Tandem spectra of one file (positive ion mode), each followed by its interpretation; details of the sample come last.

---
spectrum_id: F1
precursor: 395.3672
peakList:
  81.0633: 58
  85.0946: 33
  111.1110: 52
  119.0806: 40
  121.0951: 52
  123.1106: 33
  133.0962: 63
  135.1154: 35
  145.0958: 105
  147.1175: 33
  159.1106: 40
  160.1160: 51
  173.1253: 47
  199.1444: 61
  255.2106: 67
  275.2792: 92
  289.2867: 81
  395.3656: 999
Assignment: Best ion formula, uncertain: C29H47+. This scan alone may not settle the call. RT 402 s.

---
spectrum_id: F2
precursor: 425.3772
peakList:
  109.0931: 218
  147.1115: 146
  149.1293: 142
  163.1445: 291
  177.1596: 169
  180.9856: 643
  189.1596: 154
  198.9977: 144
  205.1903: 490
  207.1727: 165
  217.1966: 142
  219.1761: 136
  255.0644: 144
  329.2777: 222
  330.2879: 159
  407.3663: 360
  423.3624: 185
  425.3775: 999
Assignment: Best ion formula, uncertain: C30H49O+. Much of the strong signal is not assigned to this ion. RT 402 s.

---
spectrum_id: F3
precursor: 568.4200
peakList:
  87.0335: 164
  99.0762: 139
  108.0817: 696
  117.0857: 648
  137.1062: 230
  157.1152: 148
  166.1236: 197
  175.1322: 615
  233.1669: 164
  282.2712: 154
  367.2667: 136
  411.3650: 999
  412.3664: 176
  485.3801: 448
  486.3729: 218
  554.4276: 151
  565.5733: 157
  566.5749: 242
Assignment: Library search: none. No formula scored well. Fragments with one fitting formula: 166.1236 C10H16NO+, 108.0817 C7H10N+. RT 403 s.

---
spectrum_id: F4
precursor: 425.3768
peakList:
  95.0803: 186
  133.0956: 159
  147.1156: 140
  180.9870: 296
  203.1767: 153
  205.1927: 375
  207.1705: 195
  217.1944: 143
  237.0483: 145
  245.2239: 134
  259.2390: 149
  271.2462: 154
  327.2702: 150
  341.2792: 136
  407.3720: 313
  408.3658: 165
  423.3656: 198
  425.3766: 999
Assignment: The ion is C30H49O+. RT 404 s.

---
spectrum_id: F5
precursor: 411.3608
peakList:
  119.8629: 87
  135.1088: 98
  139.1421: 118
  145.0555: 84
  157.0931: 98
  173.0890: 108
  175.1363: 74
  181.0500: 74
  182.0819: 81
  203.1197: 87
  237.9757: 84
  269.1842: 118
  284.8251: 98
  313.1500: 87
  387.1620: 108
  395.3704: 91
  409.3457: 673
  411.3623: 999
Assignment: Best ion formula, uncertain: C29H47O+. This scan alone may not settle the call. RT 404 s.

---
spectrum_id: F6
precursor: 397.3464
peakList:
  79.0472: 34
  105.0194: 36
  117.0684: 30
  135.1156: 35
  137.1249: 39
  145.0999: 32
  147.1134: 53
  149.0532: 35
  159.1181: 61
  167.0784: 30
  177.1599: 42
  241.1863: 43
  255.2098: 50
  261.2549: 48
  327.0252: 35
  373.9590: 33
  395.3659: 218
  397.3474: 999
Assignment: The ion is C28H45O+. This scan alone may not settle the call. RT 406 s.

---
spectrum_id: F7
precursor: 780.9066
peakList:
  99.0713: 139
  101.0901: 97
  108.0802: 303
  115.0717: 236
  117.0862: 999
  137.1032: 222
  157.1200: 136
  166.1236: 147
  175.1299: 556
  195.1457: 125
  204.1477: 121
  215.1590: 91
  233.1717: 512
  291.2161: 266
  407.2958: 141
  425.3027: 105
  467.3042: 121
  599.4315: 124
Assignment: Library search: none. No formula scored well. Fragments with one fitting formula: 166.1236 C10H16NO+. RT 408 s.

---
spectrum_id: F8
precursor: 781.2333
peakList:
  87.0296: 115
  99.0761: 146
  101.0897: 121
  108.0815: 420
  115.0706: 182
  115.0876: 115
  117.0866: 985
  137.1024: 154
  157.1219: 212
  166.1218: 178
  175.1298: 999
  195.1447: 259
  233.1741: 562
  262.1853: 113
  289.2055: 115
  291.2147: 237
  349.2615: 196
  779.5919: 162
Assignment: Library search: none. No formula scored well. Fragments with one fitting formula: 115.0876 C5H11N2O+, 108.0815 C7H10N+. RT 410 s.

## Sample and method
Source: Homo sapiens
MS platform: maXis
Material: skin
Clinical group: healthy
Dataset: DrugMetabolism
Keywords: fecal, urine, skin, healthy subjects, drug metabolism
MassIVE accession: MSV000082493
